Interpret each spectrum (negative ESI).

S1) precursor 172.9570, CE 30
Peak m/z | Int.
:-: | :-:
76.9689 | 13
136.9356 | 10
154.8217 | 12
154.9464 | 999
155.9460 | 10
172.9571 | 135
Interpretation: Likely inorganic or metal-containing ion. Confidence 0.80. Elutes at 853 s.

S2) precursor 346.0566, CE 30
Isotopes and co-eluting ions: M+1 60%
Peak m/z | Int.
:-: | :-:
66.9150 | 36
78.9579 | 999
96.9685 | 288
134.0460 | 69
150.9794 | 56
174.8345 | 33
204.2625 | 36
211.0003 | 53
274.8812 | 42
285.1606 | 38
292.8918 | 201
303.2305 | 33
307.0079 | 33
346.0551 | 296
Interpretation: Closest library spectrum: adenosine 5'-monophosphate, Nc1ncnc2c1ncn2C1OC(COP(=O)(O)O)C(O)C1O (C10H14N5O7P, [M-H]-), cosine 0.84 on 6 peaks; too weak to name it. Elutes at 1019 s.

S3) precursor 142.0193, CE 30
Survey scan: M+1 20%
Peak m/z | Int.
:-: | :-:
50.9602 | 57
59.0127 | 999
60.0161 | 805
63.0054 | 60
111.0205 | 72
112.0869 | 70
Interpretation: Unknown. Elutes at 758 s.

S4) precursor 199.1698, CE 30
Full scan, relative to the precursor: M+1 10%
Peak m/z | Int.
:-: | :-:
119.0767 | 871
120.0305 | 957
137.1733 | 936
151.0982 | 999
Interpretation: Tentative composition C12H23O2-. Much of the strong signal is not assigned to this ion. Elutes at 1381 s.

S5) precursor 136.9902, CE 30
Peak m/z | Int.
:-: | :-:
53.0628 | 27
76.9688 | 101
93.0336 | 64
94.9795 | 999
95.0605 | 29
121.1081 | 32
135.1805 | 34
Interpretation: Likely inorganic or metal-containing ion. Confidence 0.80. Elutes at 848 s.

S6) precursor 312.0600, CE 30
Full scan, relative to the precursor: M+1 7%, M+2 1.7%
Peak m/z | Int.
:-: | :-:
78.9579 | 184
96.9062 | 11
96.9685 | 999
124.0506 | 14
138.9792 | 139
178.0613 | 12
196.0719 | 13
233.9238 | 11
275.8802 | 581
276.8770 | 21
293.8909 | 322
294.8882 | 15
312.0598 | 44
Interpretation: Likely formula C8H16N3O8P ([M-H]-, ion C8H15N3O8P-). Confidence 0.86. Elutes at 759 s.
Candidates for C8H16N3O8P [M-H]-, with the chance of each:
  Phosphoribosylformylglycineamidine, NC(CNC=O)=NC1OC(COP(=O)(O)O)C(O)C1O: 0.33
  Nc1ncc(C(O)C(O)C(O)C(O)COP(=O)(O)O)[nH]1 (in silico): 0.07
  phosphoribosylformylglycinamidine, N=C(N)CN(C=O)C1OC(COP(=O)(O)O)C(O)C1O: 0.06
  CC(=NC1OC(COP(=O)(O)O)C(O)C1O)NNC=O: 0.04
  none of these: 0.50
Annotated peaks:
  312.0598 = C8H15N3O8P- (precursor)
  138.9792 = C2H4O5P-
  96.9685 = H2O4P-
  78.9579 = O3P-

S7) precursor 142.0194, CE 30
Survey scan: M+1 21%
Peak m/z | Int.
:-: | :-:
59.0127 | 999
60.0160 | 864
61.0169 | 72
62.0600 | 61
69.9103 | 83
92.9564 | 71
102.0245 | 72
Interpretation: Unassigned. Elutes at 719 s.

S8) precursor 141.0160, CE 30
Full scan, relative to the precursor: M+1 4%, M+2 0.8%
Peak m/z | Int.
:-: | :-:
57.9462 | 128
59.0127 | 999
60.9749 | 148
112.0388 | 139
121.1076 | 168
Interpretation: No annotation. Elutes at 1087 s.

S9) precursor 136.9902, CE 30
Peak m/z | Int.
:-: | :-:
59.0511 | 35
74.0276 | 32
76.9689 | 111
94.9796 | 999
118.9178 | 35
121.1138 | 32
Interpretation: Mass differences fit C2H2O to 94.9796, C2H4O2 to 76.9689. Elutes at 942 s.

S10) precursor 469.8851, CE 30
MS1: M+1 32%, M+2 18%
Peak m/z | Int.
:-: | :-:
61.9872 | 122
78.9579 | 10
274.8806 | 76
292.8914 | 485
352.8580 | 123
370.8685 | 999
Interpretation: Likely inorganic or metal-containing ion. Confidence 0.80. Elutes at 790 s.

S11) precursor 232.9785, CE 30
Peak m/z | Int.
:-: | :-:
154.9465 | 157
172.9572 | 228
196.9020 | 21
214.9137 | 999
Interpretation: Likely inorganic or metal-containing ion. Confidence 0.80. The spectrum may be mixed. Elutes at 806 s.

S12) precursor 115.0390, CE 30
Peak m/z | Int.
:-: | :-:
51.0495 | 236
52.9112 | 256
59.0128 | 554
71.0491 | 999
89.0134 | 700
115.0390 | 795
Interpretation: Likely formula C5H8O3 ([M-H]-, ion C5H7O3-). Confidence 0.84. The spectrum may be mixed. Elutes at 911 s.
Candidates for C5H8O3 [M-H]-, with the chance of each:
  5-oxopentanoate, O=CCCCC(=O)O: 0.21
  4-hydroxypent-2-enoic acid, CC(O)C=CC(=O)O: 0.14
  3-Oxopentanoic acid, CCC(=O)CC(=O)O: 0.07
  Ethyl pyruvate, CCOC(=O)C(C)=O: 0.05
  5-hydroxypent-4-enoic acid, O=C(O)CCC=CO (in silico): 0.03
  none of these: 0.50
Annotated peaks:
  115.0390 = C5H7O3- (precursor)
  71.0491 = C4H7O- (loss of CO2)
  59.0128 = C2H3O2- (loss of C3H4O)

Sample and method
Source: Mus musculus
Acquired on: Thermo Q Exactive HF-X Orbitrap
Study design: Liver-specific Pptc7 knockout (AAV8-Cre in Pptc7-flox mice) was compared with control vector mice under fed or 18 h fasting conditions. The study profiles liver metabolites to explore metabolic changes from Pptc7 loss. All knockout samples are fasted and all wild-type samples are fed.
Treatment: fasting 18 h
Method: HILIC negative mode
Extract: acetonitrile/methanol/water 4/4/2
Material: Liver
Genotype: hepatic Pptc7 knockout
Project: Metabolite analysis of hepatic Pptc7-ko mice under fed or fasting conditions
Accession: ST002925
